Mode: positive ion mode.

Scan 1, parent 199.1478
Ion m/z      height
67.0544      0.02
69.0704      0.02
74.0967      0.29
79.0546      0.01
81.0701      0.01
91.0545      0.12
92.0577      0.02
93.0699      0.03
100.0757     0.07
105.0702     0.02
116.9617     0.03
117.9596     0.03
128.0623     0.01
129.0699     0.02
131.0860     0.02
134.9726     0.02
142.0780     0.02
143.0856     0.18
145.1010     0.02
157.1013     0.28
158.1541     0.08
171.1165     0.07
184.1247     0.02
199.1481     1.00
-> Ion formula probably C15H19+. May be an in-source fragment. RT 315 s.
Fragment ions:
- 67.0544 C5H7+ (C10H12 lost)
- 69.0704 C5H9+ (C10H10 lost)
- 79.0546 C6H7+ (C9H12 lost)
- 81.0701 C6H9+ (C9H10 lost)
- 91.0545 C7H7+ (C8H12 lost)
- 93.0699 C7H9+ (C8H10 lost)
- 105.0702 C8H9+ (C7H10 lost)
- 129.0699 C10H9+ (C5H10 lost)
- 131.0860 C10H11+ (C5H8 lost)
- 143.0856 C11H11+ (C4H8 lost)
- 145.1010 C11H13+ (C4H6 lost)
- 157.1013 C12H13+ (C3H6 lost)
- 171.1165 C13H15+ (C2H4 lost)
- 199.1481 precursor

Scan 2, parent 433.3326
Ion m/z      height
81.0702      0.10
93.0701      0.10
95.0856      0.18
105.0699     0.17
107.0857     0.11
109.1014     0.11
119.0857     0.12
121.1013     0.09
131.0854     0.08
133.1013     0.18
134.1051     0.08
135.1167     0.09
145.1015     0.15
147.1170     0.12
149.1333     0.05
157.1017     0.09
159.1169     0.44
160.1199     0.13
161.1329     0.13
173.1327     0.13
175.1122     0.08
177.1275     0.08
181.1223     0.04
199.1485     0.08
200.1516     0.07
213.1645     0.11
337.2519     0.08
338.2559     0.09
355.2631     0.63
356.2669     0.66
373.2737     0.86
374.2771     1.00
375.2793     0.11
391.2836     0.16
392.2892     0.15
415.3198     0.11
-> Ion formula probably C27H45O4+. This ion alone may not settle the call. RT 313 s.
Fragment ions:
- 81.0702 C6H9+
- 93.0701 C7H9+
- 95.0856 C7H11+
- 105.0699 C8H9+
- 107.0857 C8H11+
- 109.1014 C8H13+
- 119.0857 C9H11+
- 121.1013 C9H13+
- 131.0854 C10H11+
- 133.1013 C10H13+
- 135.1167 C10H15+
- 145.1015 C11H13+
- 147.1170 C11H15+
- 149.1333 C11H17+
- 157.1017 C12H13+
- 159.1169 C12H15+
- 161.1329 C12H17+
- 173.1327 C13H17+
- 175.1122 C12H15O+
- 177.1275 C12H17O+
- 181.1223 C11H17O2+
- 199.1485 C15H19+
- 213.1645 C16H21+
- 337.2519 C24H33O+ (C3H12O3 lost)
- 355.2631 C24H35O2+ (C3H10O2 lost)
- 373.2737 C24H37O3+ (C3H8O lost)
- 391.2836 C24H39O4+ (C3H6 lost)
- 415.3198 C27H43O3+ (H2O lost)

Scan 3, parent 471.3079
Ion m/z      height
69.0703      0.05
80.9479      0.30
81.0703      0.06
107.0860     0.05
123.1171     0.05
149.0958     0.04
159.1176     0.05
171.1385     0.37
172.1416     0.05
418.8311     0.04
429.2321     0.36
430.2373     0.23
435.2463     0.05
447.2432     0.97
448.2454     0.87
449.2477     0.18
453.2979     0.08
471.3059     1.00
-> The ion is C27H44NaO5+. This scan alone may not settle the call. Much of the strong signal is not assigned to this ion. RT 314 s.

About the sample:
Sample origin: Rattus norvegicus
Mass spectrometer: Q Exactive
Study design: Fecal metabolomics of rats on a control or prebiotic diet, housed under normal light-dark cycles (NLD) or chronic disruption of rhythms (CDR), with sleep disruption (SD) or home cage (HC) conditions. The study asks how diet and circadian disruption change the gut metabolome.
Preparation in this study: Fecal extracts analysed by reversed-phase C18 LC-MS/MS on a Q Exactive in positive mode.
Treatment: control diet
Setting: normal light-dark cycle
Material: feces
Data set: ONR Primary - Rat - fecal
Keywords: ONR, Stool, metabolomics, sleep, GNPS
